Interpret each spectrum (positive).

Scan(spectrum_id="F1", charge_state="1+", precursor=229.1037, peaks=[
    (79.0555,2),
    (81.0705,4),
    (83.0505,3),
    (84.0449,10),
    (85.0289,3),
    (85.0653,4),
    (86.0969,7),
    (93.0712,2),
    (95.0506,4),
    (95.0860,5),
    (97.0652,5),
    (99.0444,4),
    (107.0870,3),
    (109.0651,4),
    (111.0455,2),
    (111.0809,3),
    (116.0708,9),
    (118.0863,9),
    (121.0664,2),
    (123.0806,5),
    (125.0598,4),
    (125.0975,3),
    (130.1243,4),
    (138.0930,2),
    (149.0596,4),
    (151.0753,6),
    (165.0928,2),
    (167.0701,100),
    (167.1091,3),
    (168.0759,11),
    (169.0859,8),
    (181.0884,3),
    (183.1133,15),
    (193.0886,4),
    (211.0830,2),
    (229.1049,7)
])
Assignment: Not annotated. Observed at 0.9 min.

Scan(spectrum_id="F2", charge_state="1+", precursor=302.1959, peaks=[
    (81.0703,5,"C6H9+"),
    (84.0811,3),
    (102.0917,100,"C5H12NO+"),
    (103.0949,6),
    (123.0441,24,"C7H7O2+ (loss of C8H21NO3)"),
    (123.1169,28,"C9H15+ (loss of C6H13NO5)"),
    (124.1202,3),
    (128.1070,4,"C7H14NO+ (loss of C8H14O4)"),
    (137.0596,3),
    (139.0388,12,"C7H7O3+ (loss of C8H21NO2)"),
    (147.0439,11,"C9H7O2+ (loss of C6H21NO3)"),
    (151.0388,67,"C8H7O3+ (loss of C7H21NO2)"),
    (152.0422,5),
    (153.0543,2),
    (163.0389,4,"C9H7O3+ (loss of C6H21NO2)"),
    (165.0544,9,"C9H9O3+ (loss of C6H19NO2)"),
    (173.0595,3),
    (181.0494,8),
    (193.0493,7),
    (207.0655,3),
    (285.0746,4),
    (302.1956,68,"C15H28NO5+ precursor")
])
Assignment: [M+H]+ of C15H27NO5, probably CC1(C)CC(OC(=O)CCC(=O)O)CC(C)(C)N1CCO. Confidence 0.71. Observed at 0.8 min.
Chance of each structure for C15H27NO5 [M+H]+: 71% CC1(C)CC(OC(=O)CCC(=O)O)CC(C)(C)N1CCO; 29% something else

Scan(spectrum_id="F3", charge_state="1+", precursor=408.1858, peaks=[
    (85.0297,2),
    (89.0610,2),
    (123.0456,3),
    (151.0404,2),
    (167.0499,3),
    (167.0701,100,"C9H11O3+"),
    (168.0737,12),
    (181.0881,2),
    (193.0891,5),
    (211.0963,19,"C11H15O4+ (loss of C6H15NO6)"),
    (212.1023,3),
    (229.1070,11,"C11H17O5+ (loss of C6H13NO5)"),
    (239.1487,9,"C10H23O6+ (loss of C7H7NO4)"),
    (284.2062,7),
    (303.0908,4)
])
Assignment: [M+NH4]+ of C17H26O10; a weak lead is COc1cc(CC(O)CO)cc(OC)c1OC1OC(CO)C(O)C(O)C1O or something close to it. Confidence 0.52. Observed at 0.8 min.
Chance of each structure for C17H26O10 [M+NH4]+: 52% COc1cc(CC(O)CO)cc(OC)c1OC1OC(CO)C(O)C(O)C1O; 10% Todatriol glucoside, COc1cc(CC(O)COC2OC(CO)C(O)C(O)C2O)cc(O)c1OC; 6% COc1cc(CC(O)COC2OC(CO)C(O)C(O)C2O)cc(OC)c1O; 32% something else

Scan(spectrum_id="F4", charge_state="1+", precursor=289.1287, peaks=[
    (86.0978,3),
    (95.0506,2),
    (104.1082,2),
    (109.0666,2),
    (111.0444,7,"C6H7O2+ (loss of C8H10N4O)"),
    (123.0441,28,"C7H7O2+ (loss of C7H10N4O)"),
    (127.0391,6,"C6H7O3+ (loss of C8H10N4)"),
    (127.0767,3),
    (131.0831,5),
    (132.1035,3),
    (135.0441,23,"C8H7O2+ (loss of C6H10N4O)"),
    (139.0389,50,"C7H7O3+ (loss of C7H10N4)"),
    (147.0443,6,"C9H7O2+ (loss of C5H10N4O)"),
    (151.0408,8),
    (152.0836,2),
    (159.0793,3),
    (161.0610,2),
    (163.0386,6,"C9H7O3+ (loss of C5H10N4)"),
    (165.0545,6,"C9H9O3+ (loss of C5H8N4)"),
    (174.1050,2),
    (176.1180,15,"C10H14N3+ (loss of C4H3NO3)"),
    (198.0903,7),
    (205.9932,3),
    (207.0651,4),
    (212.0703,12,"C13H10NO2+ (loss of CH7N3O)"),
    (230.0593,3),
    (230.0808,56,"C13H12NO3+ (loss of CH5N3)"),
    (231.0843,11),
    (244.1115,3),
    (249.9838,2),
    (259.0617,2),
    (261.0783,2),
    (267.9946,3),
    (271.1236,3),
    (272.1064,3),
    (289.1288,100,"C14H17N4O3+ precursor")
])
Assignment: Ion C14H17N4O3+, likely [M+H]+ of C14H16N4O3; structure open. Confidence 0.77. Observed at 0.8 min.

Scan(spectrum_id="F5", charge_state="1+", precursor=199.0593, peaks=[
    (81.0703,4,"C6H9+ (loss of C3H2O5)"),
    (86.0614,5),
    (93.0703,9,"C7H9+ (loss of C2H2O5)"),
    (95.0495,45,"C6H7O+ (loss of C3H4O4)"),
    (95.0860,4),
    (97.0289,5,"C5H5O2+ (loss of C4H6O3)"),
    (97.0651,5,"C6H9O+ (loss of C3H2O4)"),
    (99.0444,12,"C5H7O2+ (loss of C4H4O3)"),
    (99.0808,6,"C6H11O+ (loss of C3O4)"),
    (107.0858,7),
    (109.0651,10,"C7H9O+ (loss of C2H2O4)"),
    (111.0807,7,"C7H11O+ (loss of C2O4)"),
    (118.0464,5),
    (121.0664,6),
    (123.0442,28,"C7H7O2+ (loss of C2H4O3)"),
    (123.0806,4),
    (125.0962,5),
    (127.0753,5,"C7H11O2+ (loss of C2O3)"),
    (128.9509,4),
    (135.0804,12),
    (136.0754,7),
    (138.1275,4),
    (139.0753,13),
    (140.0467,100,"C7H8O3+•"),
    (141.0526,8),
    (141.0909,5),
    (146.9611,4),
    (153.0908,10),
    (155.0701,27,"C8H11O3+ (loss of CO2)"),
    (162.0799,6),
    (163.0752,10),
    (164.0727,13),
    (171.0852,30),
    (180.0904,7),
    (181.0496,7,"C9H9O4+ (loss of H2O)"),
    (181.0883,14)
])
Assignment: [M+H]+ of C9H10O5; a weak lead is Syringic acid, COc1cc(C(=O)O)cc(OC)c1O or something close to it. Likely class: Benzene and substituted derivatives. Confidence 0.53. Observed at 1.0 min.
Chance of each structure for C9H10O5 [M+H]+: 33% Syringic acid, COc1cc(C(=O)O)cc(OC)c1O; 16% 3-Hydroxy-4,5-dimethoxybenzoic acid, COc1cc(C(=O)O)cc(O)c1OC; 51% something else

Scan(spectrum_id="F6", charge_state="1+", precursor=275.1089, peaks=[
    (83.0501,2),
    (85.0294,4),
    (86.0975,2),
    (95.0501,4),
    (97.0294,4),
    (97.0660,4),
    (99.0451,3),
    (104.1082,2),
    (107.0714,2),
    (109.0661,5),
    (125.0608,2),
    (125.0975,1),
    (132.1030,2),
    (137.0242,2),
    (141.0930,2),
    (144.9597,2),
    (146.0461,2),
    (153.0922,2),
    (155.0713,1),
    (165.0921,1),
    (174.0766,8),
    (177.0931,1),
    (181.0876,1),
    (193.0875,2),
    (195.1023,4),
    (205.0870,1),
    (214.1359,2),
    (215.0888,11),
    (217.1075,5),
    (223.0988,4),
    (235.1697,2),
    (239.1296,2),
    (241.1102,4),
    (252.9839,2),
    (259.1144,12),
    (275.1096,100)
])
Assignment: Precursor loses C2H4O2 to 215.0888. Small ions: 146.0461 C6H4N5+. Observed at 0.8 min.

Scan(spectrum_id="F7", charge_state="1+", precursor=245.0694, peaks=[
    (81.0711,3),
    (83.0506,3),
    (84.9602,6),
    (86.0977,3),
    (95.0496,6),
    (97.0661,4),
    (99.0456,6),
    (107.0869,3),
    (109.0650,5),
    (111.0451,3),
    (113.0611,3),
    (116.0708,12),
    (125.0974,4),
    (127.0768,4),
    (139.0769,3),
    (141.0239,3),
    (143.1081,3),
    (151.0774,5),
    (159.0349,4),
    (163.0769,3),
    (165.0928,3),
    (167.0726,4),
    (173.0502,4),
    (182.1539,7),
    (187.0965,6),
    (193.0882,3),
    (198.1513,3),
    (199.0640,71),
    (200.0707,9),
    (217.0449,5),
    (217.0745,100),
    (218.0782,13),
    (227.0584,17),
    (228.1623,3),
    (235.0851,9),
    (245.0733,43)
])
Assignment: Reads as metal adduct ion. A better scan would help confirm this. Confidence 0.83. Observed at 0.9 min.

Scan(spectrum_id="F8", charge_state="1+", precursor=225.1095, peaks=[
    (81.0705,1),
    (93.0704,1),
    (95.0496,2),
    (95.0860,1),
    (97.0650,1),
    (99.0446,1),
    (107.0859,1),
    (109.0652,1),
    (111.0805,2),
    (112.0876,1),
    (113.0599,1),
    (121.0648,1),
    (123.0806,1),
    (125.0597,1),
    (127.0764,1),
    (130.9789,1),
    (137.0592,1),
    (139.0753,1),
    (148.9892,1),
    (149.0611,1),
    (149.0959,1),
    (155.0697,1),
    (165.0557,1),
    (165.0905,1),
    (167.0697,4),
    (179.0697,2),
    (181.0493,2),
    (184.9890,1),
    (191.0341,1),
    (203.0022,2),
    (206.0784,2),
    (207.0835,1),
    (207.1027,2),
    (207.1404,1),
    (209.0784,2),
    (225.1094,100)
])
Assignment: Ion formula probably C10H18NaO4+. A better scan would help confirm this. Observed at 0.8 min.

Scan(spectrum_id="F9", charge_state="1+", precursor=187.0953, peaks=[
    (79.0548,6,"C6H7+ (loss of C3H8O4)"),
    (81.0704,58,"C6H9+ (loss of C3H6O4)"),
    (83.0861,9,"C6H11+ (loss of C3H4O4)"),
    (85.0653,5,"C5H9O+ (loss of C4H6O3)"),
    (88.0230,9),
    (90.9482,6),
    (95.0496,5,"C6H7O+ (loss of C3H8O3)"),
    (95.0870,22),
    (97.0652,11,"C6H9O+ (loss of C3H6O3)"),
    (98.0968,12),
    (99.0444,7,"C5H7O2+ (loss of C4H8O2)"),
    (99.0808,40,"C6H11O+ (loss of C3H4O3)"),
    (105.0703,6,"C8H9+ (loss of CH6O4)"),
    (105.9353,5),
    (107.0858,6,"C8H11+ (loss of CH4O4)"),
    (109.0663,38),
    (111.0443,9,"C6H7O2+ (loss of C3H8O2)"),
    (111.0820,6),
    (118.0465,10),
    (123.0806,38),
    (123.9453,7),
    (125.0977,7),
    (126.0914,44),
    (127.0754,36,"C7H11O2+ (loss of C2H4O2)"),
    (128.9525,7),
    (141.0909,100,"C8H13O2+ (loss of CH2O2)"),
    (142.0946,11),
    (142.1244,8),
    (144.1037,6),
    (146.0599,12),
    (146.9612,6),
    (151.0752,18,"C9H11O2+ (loss of 2 H2O)"),
    (163.9425,12),
    (169.0856,27,"C9H13O3+ (loss of H2O)"),
    (181.9505,9),
    (187.0965,6,"C9H15O4+ precursor")
])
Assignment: Ion formula probably C9H15O4+. A better scan would help confirm this. Confidence 0.59. Observed at 0.9 min.

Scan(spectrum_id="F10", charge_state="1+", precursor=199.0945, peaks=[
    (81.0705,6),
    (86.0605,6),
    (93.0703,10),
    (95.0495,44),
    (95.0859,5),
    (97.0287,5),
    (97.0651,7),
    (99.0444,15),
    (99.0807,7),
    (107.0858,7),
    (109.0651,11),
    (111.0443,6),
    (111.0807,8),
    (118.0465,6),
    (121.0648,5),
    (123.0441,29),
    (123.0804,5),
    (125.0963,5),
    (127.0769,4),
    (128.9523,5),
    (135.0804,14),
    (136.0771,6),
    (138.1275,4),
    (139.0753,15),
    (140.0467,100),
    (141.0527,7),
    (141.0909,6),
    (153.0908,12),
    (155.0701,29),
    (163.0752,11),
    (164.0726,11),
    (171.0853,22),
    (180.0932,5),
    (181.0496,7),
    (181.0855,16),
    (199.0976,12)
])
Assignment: Small ions: 155.0701 C8H11O3+, 141.0909 C8H13O2+, 123.0441 C7H7O2+, 121.0648 C8H9O+, 99.0807 C6H11O+. Observed at 0.9 min.

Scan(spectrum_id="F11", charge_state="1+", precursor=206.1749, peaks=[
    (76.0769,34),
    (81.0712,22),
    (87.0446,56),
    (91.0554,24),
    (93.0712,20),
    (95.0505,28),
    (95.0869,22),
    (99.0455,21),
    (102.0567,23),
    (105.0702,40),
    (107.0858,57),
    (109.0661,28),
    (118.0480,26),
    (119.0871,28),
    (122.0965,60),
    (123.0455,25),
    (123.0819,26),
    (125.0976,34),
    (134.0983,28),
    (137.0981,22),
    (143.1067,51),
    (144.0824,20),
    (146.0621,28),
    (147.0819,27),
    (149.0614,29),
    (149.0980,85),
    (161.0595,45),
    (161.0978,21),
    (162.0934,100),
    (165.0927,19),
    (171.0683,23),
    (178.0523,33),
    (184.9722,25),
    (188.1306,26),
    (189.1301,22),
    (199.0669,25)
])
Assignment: Ion formula probably C10H24NO3+. Much of the strong signal is not assigned to this ion. Observed at 0.9 min.

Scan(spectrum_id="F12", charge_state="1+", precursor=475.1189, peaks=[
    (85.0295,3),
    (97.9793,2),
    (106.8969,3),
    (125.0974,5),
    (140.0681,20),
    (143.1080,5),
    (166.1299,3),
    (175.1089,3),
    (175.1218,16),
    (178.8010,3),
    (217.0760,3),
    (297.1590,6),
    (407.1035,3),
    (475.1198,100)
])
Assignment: Ion formula C21H24NaO11+; adduct and structure open. This ion alone may not settle the call. Observed at 1.0 min.

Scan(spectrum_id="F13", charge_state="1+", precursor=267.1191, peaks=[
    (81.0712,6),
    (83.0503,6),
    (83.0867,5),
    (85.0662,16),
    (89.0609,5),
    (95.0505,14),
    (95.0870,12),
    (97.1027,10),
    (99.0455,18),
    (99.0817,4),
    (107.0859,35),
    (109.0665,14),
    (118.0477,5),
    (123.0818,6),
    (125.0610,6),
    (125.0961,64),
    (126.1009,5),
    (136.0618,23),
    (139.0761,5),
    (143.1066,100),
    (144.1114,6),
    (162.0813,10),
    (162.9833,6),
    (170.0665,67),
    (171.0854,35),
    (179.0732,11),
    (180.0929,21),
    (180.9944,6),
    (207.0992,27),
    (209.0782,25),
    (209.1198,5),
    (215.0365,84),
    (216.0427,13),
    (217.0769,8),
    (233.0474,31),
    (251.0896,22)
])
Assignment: Precursor loses C2H4O2 to 207.0992. Small ions: 143.1066 C8H15O2+, 136.0618 C5H6N5+, 107.0859 C8H11+. Observed at 1.0 min.

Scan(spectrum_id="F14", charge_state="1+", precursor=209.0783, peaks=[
    (87.0454,4),
    (91.0557,4),
    (93.0703,7,"C7H9+ (loss of C2H5NaO4)"),
    (95.0496,7,"C6H7O+ (loss of C3H7NaO3)"),
    (95.0861,6,"C7H11+ (loss of C2H3NaO4)"),
    (99.0445,9,"C5H7O2+ (loss of C4H7NaO2)"),
    (105.0339,7,"C7H5O+ (loss of C2H9NaO3)"),
    (107.0858,9,"C8H11+ (loss of CH3NaO4)"),
    (109.0652,12,"C7H9O+ (loss of C2H5NaO3)"),
    (110.0603,6),
    (111.0820,5),
    (118.0465,17),
    (119.0869,4),
    (121.0649,9,"C8H9O+ (loss of CH5NaO3)"),
    (121.1016,6),
    (123.0806,8),
    (125.0978,4),
    (135.0822,6),
    (147.0820,4),
    (149.0597,25,"C9H9O2+ (loss of H5NaO2)"),
    (149.0981,8),
    (151.0753,14,"C9H11O2+ (loss of H3NaO2)"),
    (151.1136,4),
    (153.0927,4),
    (164.0433,4),
    (165.0907,5),
    (167.0701,78,"C9H11O3+ (loss of H3NaO)"),
    (177.0571,5),
    (181.0884,10),
    (187.0274,8),
    (191.0724,5),
    (191.1094,5),
    (192.1047,4),
    (193.0860,6),
    (205.0413,8),
    (209.0783,100,"C9H14NaO4+ precursor")
])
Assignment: Ion C9H14NaO4+, likely [M+Na]+ of C9H14O4; structure open. A better scan would help confirm this. Confidence 0.81. Observed at 0.9 min.

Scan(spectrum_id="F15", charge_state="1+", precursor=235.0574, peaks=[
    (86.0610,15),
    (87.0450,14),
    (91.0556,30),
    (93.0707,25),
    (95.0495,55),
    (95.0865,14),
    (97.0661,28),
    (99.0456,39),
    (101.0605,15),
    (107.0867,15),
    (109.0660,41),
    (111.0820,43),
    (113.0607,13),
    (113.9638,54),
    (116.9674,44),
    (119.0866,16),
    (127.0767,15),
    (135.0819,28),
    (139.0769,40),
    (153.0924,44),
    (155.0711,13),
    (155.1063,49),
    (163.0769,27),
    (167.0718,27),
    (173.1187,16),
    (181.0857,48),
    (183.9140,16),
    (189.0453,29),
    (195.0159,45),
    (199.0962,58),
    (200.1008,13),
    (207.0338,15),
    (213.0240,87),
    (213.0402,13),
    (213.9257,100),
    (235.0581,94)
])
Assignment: Ion formula probably C10H12NaO5+. A better scan would help confirm this. Much of the strong signal is not assigned to this ion. Observed at 0.9 min.

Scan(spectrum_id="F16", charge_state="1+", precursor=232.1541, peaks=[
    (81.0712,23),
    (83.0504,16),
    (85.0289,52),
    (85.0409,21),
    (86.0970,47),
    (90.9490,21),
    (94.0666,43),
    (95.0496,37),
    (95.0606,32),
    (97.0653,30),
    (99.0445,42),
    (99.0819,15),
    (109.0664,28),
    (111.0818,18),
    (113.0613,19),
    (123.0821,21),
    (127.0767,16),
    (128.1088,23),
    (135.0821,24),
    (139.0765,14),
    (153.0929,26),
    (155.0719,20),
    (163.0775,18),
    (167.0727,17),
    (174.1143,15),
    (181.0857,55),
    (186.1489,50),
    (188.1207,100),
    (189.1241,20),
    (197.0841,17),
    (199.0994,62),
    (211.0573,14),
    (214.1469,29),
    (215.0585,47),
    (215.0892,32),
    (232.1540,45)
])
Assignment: Ion formula probably C11H22NO4+. Much of the strong signal is not assigned to this ion. Observed at 0.8 min.

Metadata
Listed for the study as a whole: Homo sapiens, environmental samples
Instrument: Orbitrap (Q-Exactive)
Study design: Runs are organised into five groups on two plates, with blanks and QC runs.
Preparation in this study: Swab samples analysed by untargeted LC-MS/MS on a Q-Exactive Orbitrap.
Material: swab
